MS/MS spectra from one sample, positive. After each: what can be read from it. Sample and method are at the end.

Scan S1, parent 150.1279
pk 91.0542 1.000 C7H7+ loss of C3H9N, pk 119.0857 0.354 C9H11+ loss of CH5N, pk 150.1278 0.125 C10H16N+ precursor
Call: Ion formula C10H16N+; adduct and structure open. Confidence 1.00. Retention time: 447 s.

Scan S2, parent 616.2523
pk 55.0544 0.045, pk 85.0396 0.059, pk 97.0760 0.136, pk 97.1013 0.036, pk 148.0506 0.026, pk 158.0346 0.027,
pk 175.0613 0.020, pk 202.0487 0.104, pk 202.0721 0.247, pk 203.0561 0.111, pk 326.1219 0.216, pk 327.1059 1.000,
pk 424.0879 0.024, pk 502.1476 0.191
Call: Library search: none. No formula scored well. Low-mass fragments fit 97.0760 C5H9N2+, 85.0396 C3H5N2O+. Retention time: 447 s.

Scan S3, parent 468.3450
pk 60.0809 0.102 C3H10N+, pk 61.0633 0.035, pk 67.0591 0.033, pk 71.0731 0.046, pk 80.1156 0.034, pk 86.0965 0.310 C5H12N+,
pk 88.0370 0.043, pk 104.1071 1.000 C5H14NO+, pk 124.9998 0.202 C2H6O4P+, pk 184.0731 0.180 C5H15NO4P+, pk 443.8459 0.047, pk 468.3438 0.318 C23H51NO6P+ precursor
Call: Probably LPC O-15:0, C23H50NO6P, as [M+H]+. Confidence 0.73. Retention time: 447 s.

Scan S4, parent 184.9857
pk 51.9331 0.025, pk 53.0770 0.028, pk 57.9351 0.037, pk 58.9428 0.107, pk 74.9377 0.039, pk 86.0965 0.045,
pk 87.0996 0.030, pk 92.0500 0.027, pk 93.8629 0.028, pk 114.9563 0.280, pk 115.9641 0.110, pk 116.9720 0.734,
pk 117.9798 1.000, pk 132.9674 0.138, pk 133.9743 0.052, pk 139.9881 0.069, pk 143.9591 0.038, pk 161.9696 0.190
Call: Reads as inorganic or metal-containing ion. Confidence 0.80. Retention time: 447 s.

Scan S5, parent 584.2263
pk 55.0545 1.000 C4H7+, pk 67.0543 0.109 C5H7+, pk 69.0700 0.325 C5H9+, pk 95.0856 0.284 C7H11+, pk 97.1013 0.773 C7H13+, pk 202.0722 0.082,
pk 205.0723 0.264, pk 214.0723 0.082, pk 299.1500 0.086, pk 326.1211 0.068, pk 327.1061 0.102, pk 329.1206 0.162,
pk 338.1209 0.070, pk 422.2166 0.464, pk 423.1999 0.456, pk 502.1712 0.066, pk 520.1842 0.117 C24H28F2N5O4S+ loss of CH5FN2, pk 584.2258 0.766 C25H33F3N7O4S+ precursor
Call: [M+H]+ of C25H32F3N7O4S; best candidate, uncertain: CC1CN(c2nc(-n3ccc(OCC(C)(C)C(F)(F)F)n3)ccc2C(=O)NS(=O)(=O)c2cnn(C)c2)C(C)(C)C1. Confidence 0.53. Retention time: 449 s.
Possible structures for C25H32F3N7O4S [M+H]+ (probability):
- CC1CN(c2nc(-n3ccc(OCC(C)(C)C(F)(F)F)n3)ccc2C(=O)NS(=O)(=O)c2cnn(C)c2)C(C)(C)C1: 53%
- Cc1[nH]ncc1S(=O)(=O)NC(=O)c1ccc(-n2ccc(OCC(C)(C)C(F)(F)F)n2)nc1N1CC(C)CC1(C)C: 28%
- none of these: 19%

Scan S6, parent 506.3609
pk 60.0810 0.114 C3H10N+, pk 67.0543 0.041 C5H7+, pk 86.0966 0.215 C5H12N+, pk 104.1070 1.000 C5H14NO+, pk 124.9995 0.159 C2H6O4P+, pk 184.0734 0.159 C5H15NO4P+,
pk 280.7699 0.044, pk 506.3609 0.257 C26H53NO6P+ precursor
Call: Probably LPC O-18:2, C26H52NO6P, as [M+H]+. Confidence 0.78. Retention time: 449 s.

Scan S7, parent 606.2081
pk 67.0539 0.048 C5H7+, pk 95.0856 0.116 C7H11+, pk 125.0258 0.051, pk 205.0727 0.078, pk 288.2865 0.048, pk 329.1213 0.116,
pk 558.0009 0.056, pk 606.2074 1.000 C25H32F3N7NaO4S+ precursor
Call: Ion C25H32F3N7NaO4S+, likely [M+Na]+ of C25H32F3N7O4S; structure open. Likely class: Pyridines and derivatives. Confidence 0.88. Retention time: 451 s.
Possible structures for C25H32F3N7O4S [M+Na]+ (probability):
- CC1CN(c2nc(-n3ccc(OCC(C)(C)C(F)(F)F)n3)ccc2C(=O)NS(=O)(=O)c2cnn(C)c2)C(C)(C)C1: 18%
- none of these: 82%

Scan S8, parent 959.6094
pk 55.0544 0.116 C4H7+, pk 57.0337 0.074 C3H5O+, pk 57.0701 0.067 C4H9+, pk 67.0543 0.088 C5H7+, pk 69.0698 0.139 C5H9+, pk 71.0856 0.050 C5H11+,
pk 79.0542 0.041 C6H7+, pk 81.0699 0.069 C6H9+, pk 83.0855 0.116 C6H11+, pk 85.1009 0.026, pk 93.0698 0.039, pk 95.0855 0.147 C7H11+,
pk 97.1012 0.053 C7H13+, pk 109.1013 0.063 C8H13+, pk 121.1013 0.075 C9H13+, pk 135.1169 0.055 C10H15+, pk 339.2889 1.000 C21H39O3+, pk 480.3088 0.087 C23H47NO7P+
Call: Probably LPE 18:1, C23H46NO7P, as [2M+H]+. Another ion of the same compound would help confirm this. Confidence 0.73. Retention time: 457 s.

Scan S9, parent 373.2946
pk 55.0545 0.221 C4H7+, pk 57.0702 0.303 C4H9+, pk 67.0543 0.214 C5H7+, pk 69.0700 0.431 C5H9+, pk 71.0856 0.139 C5H11+, pk 81.0699 0.328 C6H9+,
pk 83.0855 0.358 C6H11+, pk 85.1012 0.436 C6H13+, pk 95.0856 0.402 C7H11+, pk 97.1013 0.329 C7H13+, pk 109.1013 0.183 C8H13+, pk 111.1168 0.159 C8H15+,
pk 113.0961 0.324 C7H13O+, pk 245.2269 0.089 C18H29+, pk 253.2517 0.097 C17H33O+, pk 263.2358 0.094, pk 299.2579 0.551 C18H35O3+ loss of C3H6O2, pk 355.2838 1.000 C21H39O4+ loss of H2O
Call: Probably MG 18:1;O, C21H40O5, as [M+H]+. Confidence 0.89. Retention time: 459 s.

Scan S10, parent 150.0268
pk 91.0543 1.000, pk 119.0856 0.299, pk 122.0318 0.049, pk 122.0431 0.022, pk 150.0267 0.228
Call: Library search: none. No formula scored well. Retention time: 462 s.

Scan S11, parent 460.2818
pk 58.8985 0.023, pk 99.0446 0.034, pk 120.9663 0.041, pk 176.9934 0.161 C3H7NaO5P+, pk 399.2277 0.071 C19H37NaO5P+ loss of C2H7NO, pk 404.7008 0.031,
pk 417.2385 1.000 C19H39NaO6P+ loss of C2H5N, pk 460.2802 0.363 C21H44NNaO6P+ precursor
Call: A weak lead: LPE O-16:1, C21H44NO6P, [M+Na]+. Confidence 0.53. Retention time: 464 s.

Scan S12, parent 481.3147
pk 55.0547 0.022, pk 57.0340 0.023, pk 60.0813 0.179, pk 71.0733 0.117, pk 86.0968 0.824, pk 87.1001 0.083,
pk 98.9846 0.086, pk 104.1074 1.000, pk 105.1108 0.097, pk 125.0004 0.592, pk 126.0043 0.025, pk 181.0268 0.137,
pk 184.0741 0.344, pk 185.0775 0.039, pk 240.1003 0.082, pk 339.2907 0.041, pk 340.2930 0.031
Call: A weak lead: LPC 15:1, C23H46NO7P, [M+H]+. What was isolated is the M+1 isotope of that ion. Confidence 0.67. Retention time: 465 s.

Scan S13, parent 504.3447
pk 60.0813 0.033, pk 71.0733 0.031, pk 86.0967 0.304 C5H12N+, pk 104.1074 1.000 C5H14NO+, pk 146.9824 0.071 C2H5NaO4P+, pk 445.2697 0.691 C21H43NaO6P+ loss of C3H9N,
pk 504.3437 0.558 C24H52NNaO6P+ precursor
Call: A weak lead: LPC O-16:0, C24H52NO6P, [M+Na]+. Confidence 0.64. Retention time: 466 s.

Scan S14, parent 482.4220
pk 60.0812 0.127 C3H10N+, pk 71.0732 0.034, pk 85.0288 0.131 C4H5O2+, pk 86.0968 0.244 C5H12N+, pk 104.1074 1.000 C5H14NO+, pk 125.0004 0.141,
pk 184.0741 0.138, pk 482.4243 0.080 C29H56NO4+ precursor
Call: Ion formula probably C29H56NO4+. This scan alone may not settle the call. Confidence 0.87. Retention time: 468 s.

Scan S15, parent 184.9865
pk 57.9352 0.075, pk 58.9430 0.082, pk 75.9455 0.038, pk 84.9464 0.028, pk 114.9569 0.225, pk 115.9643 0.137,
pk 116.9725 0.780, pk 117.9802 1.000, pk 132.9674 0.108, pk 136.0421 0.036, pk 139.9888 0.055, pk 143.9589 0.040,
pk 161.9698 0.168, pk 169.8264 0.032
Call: Reads as inorganic or metal-containing ion. Confidence 0.80. Retention time: 469 s.

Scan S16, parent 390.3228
pk 55.0547 0.088 C4H7+, pk 57.0704 0.266 C4H9+, pk 67.0546 0.154 C5H7+, pk 69.0703 0.144 C5H9+, pk 71.0859 0.338 C5H11+, pk 81.0703 0.325 C6H9+,
pk 83.0858 0.125 C6H11+, pk 85.1015 0.174 C6H13+, pk 93.0703 0.078 C7H9+, pk 95.0859 0.373 C7H11+, pk 97.1018 0.098 C7H13+, pk 109.1017 0.139 C8H13+,
pk 123.1173 0.063 C9H15+, pk 155.1437 0.175 C10H19O+, pk 263.2383 0.064, pk 281.2484 0.057 C18H33O2+, pk 299.2589 0.146 C18H35O3+ loss of C3H9NO2, pk 355.2853 1.000 C21H39O4+ loss of H2O + NH3
Call: A weak lead: MG 18:1;O, C21H40O5, [M+NH4]+. Confidence 0.69. Retention time: 470 s.

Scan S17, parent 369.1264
pk 91.0546 0.096 C7H7+, pk 95.0495 0.095 C6H7O+, pk 105.0454 0.076, pk 152.0628 0.128 C12H8+•, pk 153.0708 0.133 C12H9+, pk 171.0810 0.033,
pk 215.0260 0.039, pk 228.0941 0.063, pk 233.0367 0.160 C12H10O3P+, pk 251.0476 0.071 C12H12O4P+, pk 265.0705 0.029, pk 327.0793 1.000 C18H16O4P+ loss of C3H6,
pk 369.1250 0.154 C21H22O4P+ precursor
Call: Tentatively diphenyl (4-propan-2-ylphenyl) phosphate, CC(C)c1ccc(OP(=O)(Oc2ccccc2)Oc2ccccc2)cc1 or a related isomer (C21H21O4P, [M+H]+). Confidence 0.51. Retention time: 474 s.
Possible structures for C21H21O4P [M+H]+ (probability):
- 2-Isopropylphenyl diphenyl phosphate, CC(C)c1ccccc1OP(=O)(Oc1ccccc1)Oc1ccccc1: 30%
- diphenyl (4-propan-2-ylphenyl) phosphate, CC(C)c1ccc(OP(=O)(Oc2ccccc2)Oc2ccccc2)cc1: 19%
- diphenyl (3-propan-2-ylphenyl) phosphate, CC(C)c1cccc(OP(=O)(Oc2ccccc2)Oc2ccccc2)c1: 3%
- none of these: 48%

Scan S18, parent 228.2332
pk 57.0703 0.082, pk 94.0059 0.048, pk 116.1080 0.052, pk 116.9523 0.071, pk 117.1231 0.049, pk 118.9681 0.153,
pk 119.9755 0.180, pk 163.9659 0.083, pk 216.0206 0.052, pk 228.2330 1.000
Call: Reads as inorganic or metal-containing ion. Confidence 0.80. Retention time: 475 s.

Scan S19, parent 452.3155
pk 50.0674 0.050, pk 57.0703 0.109 C4H9+, pk 58.0655 0.050 C3H8N+, pk 62.0605 0.062 C2H8NO+, pk 69.0703 0.086 C5H9+, pk 84.0811 0.216 C5H10N+,
pk 89.0596 0.057, pk 98.0966 0.062 C6H12N+, pk 155.0104 0.088 C3H8O5P+, pk 280.3010 1.000 C19H38N+, pk 298.3119 0.375, pk 352.1828 0.068,
pk 421.3513 0.074, pk 434.3046 0.251 C22H45NO5P+ loss of H2O, pk 452.3143 0.685 C22H47NO6P+ precursor
Call: A weak lead: LPE O-17:1, C22H46NO6P, [M+H]+. Confidence 0.62. Retention time: 477 s.

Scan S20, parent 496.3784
pk 57.0703 0.025, pk 60.0813 0.098 C3H10N+, pk 71.0732 0.029, pk 86.0968 0.230 C5H12N+, pk 104.1074 1.000 C5H14NO+, pk 125.0004 0.154 C2H6O4P+,
pk 184.0741 0.134 C5H15NO4P+, pk 496.3780 0.401 C25H55NO6P+ precursor
Call: A weak lead: LPC O-17:0, C25H54NO6P, [M+H]+. Confidence 0.67. Retention time: 485 s.

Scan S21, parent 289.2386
pk 57.0704 0.935 C4H9+, pk 73.0287 0.157 C3H5O2+, pk 97.9446 0.036, pk 99.1174 0.057 C7H15+, pk 101.0606 0.042 C5H9O2+, pk 143.9138 0.041,
pk 171.1388 1.000 C10H19O2+
Call: [M+H]+ of C16H32O4; best candidate, uncertain: 2-(2-butoxyethoxy)ethyl 2-ethylhexanoate, CCCCOCCOCCOC(=O)C(CC)CCCC. Confidence 0.52. Retention time: 486 s.
Possible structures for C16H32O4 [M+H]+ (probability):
- 2-(2-butoxyethoxy)ethyl 2-ethylhexanoate, CCCCOCCOCCOC(=O)C(CC)CCCC: 52%
- none of these: 48%

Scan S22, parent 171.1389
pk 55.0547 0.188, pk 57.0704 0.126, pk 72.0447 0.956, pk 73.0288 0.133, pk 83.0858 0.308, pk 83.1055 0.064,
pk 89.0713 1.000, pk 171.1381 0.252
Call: Ion C10H19O2+, likely [M+H]+ of C10H18O2; structure open. Retention time: 486 s.

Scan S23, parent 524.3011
pk 57.0704 0.034, pk 60.0812 0.180 C3H10N+, pk 71.0733 0.057, pk 71.0859 0.025, pk 86.0968 0.550 C5H12N+, pk 98.9846 0.030,
pk 104.1074 1.000 C5H14NO+, pk 125.0004 0.291 C2H6O4P+, pk 184.0741 0.907 C5H15NO4P+, pk 339.2899 0.021, pk 506.3626 0.072
Call: A weak lead: PC 16:1;O, C24H46NO9P, [M+H]+. Confidence 0.69. Retention time: 491 s.

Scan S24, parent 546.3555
pk 57.0704 0.052 C4H9+, pk 60.0812 0.030, pk 71.0732 0.021, pk 71.0858 0.031, pk 86.0968 0.205 C5H12N+, pk 104.1075 1.000 C5H14NO+,
pk 146.9824 0.120 C2H5NaO4P+, pk 216.2683 0.023, pk 341.3062 0.055 C21H41O3+, pk 487.2813 0.402 C23H45NaO7P+ loss of C3H9N, pk 546.3544 0.300 C26H54NNaO7P+ precursor
Call: Ion C26H54NNaO7P+, likely [M+Na]+ of C26H54NO7P; structure open. Likely class: Glycerophospholipids. Confidence 0.98. Retention time: 492 s.

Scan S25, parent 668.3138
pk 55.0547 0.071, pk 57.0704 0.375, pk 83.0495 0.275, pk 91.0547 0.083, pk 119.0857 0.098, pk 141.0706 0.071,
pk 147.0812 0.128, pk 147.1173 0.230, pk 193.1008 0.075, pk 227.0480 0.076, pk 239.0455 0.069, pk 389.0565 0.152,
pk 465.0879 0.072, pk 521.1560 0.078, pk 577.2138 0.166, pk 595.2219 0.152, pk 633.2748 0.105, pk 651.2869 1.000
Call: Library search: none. No formula scored well. Mass differences fit NH3 to 651.2869, H2O + NH3 to 633.2748. Low-mass fragments fit 147.1173 C11H15+, 119.0857 C9H11+, 91.0547 C7H7+, 83.0495 C5H7O+, 57.0704 C4H9+, 55.0547 C4H7+. Retention time: 493 s.

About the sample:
Organism: Homo sapiens
MS platform: Q Exactive
Treatment: after Trikafta
Clinical group: cystic fibrosis
Study: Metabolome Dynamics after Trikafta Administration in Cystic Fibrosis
